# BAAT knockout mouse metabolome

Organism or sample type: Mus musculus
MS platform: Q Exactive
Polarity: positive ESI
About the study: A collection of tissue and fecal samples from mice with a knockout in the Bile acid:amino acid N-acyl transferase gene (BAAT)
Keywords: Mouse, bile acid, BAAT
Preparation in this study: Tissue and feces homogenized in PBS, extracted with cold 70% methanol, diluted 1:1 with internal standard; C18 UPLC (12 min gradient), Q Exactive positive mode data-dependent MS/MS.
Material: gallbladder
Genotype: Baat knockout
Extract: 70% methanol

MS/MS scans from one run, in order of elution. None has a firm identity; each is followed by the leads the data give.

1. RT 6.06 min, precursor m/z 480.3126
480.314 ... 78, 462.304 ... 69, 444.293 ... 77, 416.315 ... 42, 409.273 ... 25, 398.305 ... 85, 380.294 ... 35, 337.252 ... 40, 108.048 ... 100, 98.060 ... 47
Ion formula probably C27H46NO4S+. Likely class: Steroids and steroid derivatives. Confidence 0.69.
Peak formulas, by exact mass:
  98.060 C5H8NO+
  108.048 C3H10NOS+
  337.252 C24H33O+ loss of C3H13NO3S
  380.294 C26H38NO+ loss of CH8O3S
  398.305 C26H40NO2+ loss of CH6O2S
  416.315 C26H42NO3+ loss of CH4OS
  444.293 C27H42NO2S+ loss of 2 H2O
  462.304 C27H44NO3S+ loss of H2O
  480.314 C27H46NO4S+ precursor
Possible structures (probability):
  CC(CCC(=O)NCCS(C)=O)C1CCC2C3C=CC4CC(O)CCC4(C)C3CC(O)C12C as [M+H]+ (in silico), p=0.11
  CC(CCC(=O)NCCS(C)=O)C1CCC2C3C(O)CC4CC(O)CCC4(C)C3CC(O)C12C as [M+H-H2O]+, p=0.05
  CC(CCC(=O)NCCS(C)=O)C1CCC2C3C(O)CC4CC(=O)CCC4(C)C3CCC12C as [M+H]+ (in silico), p=0.04
  none of these, p=0.80

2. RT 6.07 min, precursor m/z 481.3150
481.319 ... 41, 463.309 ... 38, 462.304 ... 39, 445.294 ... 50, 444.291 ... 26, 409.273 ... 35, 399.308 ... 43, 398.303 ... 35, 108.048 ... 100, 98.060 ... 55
Ion formula probably C27H46NO4S+. Likely class: Steroids and steroid derivatives. The selected precursor is its M+1 isotope peak. Confidence 0.87.

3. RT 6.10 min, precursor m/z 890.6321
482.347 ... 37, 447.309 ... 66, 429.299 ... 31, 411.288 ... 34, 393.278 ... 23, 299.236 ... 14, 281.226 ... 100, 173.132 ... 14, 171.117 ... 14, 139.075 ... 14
By mass alone: 173.132 C13H17+, 171.117 C13H15+.

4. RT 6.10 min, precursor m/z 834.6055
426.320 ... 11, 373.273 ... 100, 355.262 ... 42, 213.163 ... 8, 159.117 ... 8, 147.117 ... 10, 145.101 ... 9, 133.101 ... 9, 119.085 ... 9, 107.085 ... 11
Tentatively cholic acid, CC(CCC(=O)O)C1CCC2C3C(O)CC4CC(O)CCC4(C)C3CC(O)C12C (C24H40O5, [2M+NH4]+). Likely class: Steroids and steroid derivatives. Another ion of the same compound would help confirm this. Confidence 0.52.
Peak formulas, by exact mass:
  107.085 C8H11+
  119.085 C9H11+
  147.117 C11H15+
  213.163 C16H21+
  355.262 C24H35O2+
  373.273 C24H37O3+
  426.320 C24H44NO5+

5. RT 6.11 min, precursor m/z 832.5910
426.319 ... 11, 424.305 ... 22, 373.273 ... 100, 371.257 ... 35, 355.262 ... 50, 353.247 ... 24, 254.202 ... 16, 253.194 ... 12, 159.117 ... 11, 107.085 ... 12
Ion formula probably C48H82NO10+. Likely class: Steroids and steroid derivatives. Confidence 0.82.
Peak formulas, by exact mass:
  107.085 C8H11+
  253.194 C19H25+
  254.202 C19H26+•
  353.247 C24H33O2+
  355.262 C24H35O2+
  371.257 C24H35O3+
  373.273 C24H37O3+
  424.305 C24H42NO5+
  426.319 C24H44NO5+

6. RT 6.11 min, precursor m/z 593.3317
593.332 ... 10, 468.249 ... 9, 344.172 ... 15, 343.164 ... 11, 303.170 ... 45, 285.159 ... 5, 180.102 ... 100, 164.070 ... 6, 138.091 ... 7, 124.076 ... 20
Likely Urobilinogen, CCC1=C(C)C(Cc2[nH]c(Cc3[nH]c(CC4NC(=O)C(C)=C4CC)c(C)c3CCC(=O)O)c(CCC(=O)O)c2C)NC1=O (C33H44N4O6, [M+H]+). Likely class: Tetrapyrroles and derivatives. Confidence 0.71.
Peak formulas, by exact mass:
  124.076 C7H10NO+
  138.091 C8H12NO+
  164.070 C9H10NO2+
  180.102 C10H14NO2+
  285.159 C17H21N2O2+
  303.170 C17H23N2O3+
  343.164 C19H23N2O4+
  344.172 C19H24N2O4+•
  468.249 C26H34N3O5+ loss of C7H11NO
  593.332 C33H45N4O6+ precursor
Possible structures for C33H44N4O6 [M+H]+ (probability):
  Urobilinogen, CCC1=C(C)C(Cc2[nH]c(Cc3[nH]c(CC4NC(=O)C(C)=C4CC)c(C)c3CCC(=O)O)c(CCC(=O)O)c2C)NC1=O, p=0.71
  CCC1=C(C)C(Cc2[nH]c(Cc3[nH]c(CC4NC(=O)C(CC)=C4C)c(C)c3CCC(=O)O)c(CCC(=O)O)c2C)NC1=O, p=0.06
  none of these, p=0.23

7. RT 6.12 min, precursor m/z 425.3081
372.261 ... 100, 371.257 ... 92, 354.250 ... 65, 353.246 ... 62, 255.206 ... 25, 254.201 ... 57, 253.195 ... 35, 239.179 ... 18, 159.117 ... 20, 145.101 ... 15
The ion is C24H42NO5+. The selected precursor is its M+1 isotope peak.

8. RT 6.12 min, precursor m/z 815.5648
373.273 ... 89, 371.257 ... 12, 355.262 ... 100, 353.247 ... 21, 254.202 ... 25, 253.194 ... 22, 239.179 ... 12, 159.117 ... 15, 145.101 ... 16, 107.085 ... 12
Ion formula probably C48H79O10+. Another ion of the same compound would help confirm this. Confidence 0.81.
Peak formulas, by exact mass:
  107.085 C8H11+
  239.179 C18H23+
  253.194 C19H25+
  254.202 C19H26+•
  353.247 C24H33O2+
  355.262 C24H35O2+
  371.257 C24H35O3+
  373.273 C24H37O3+
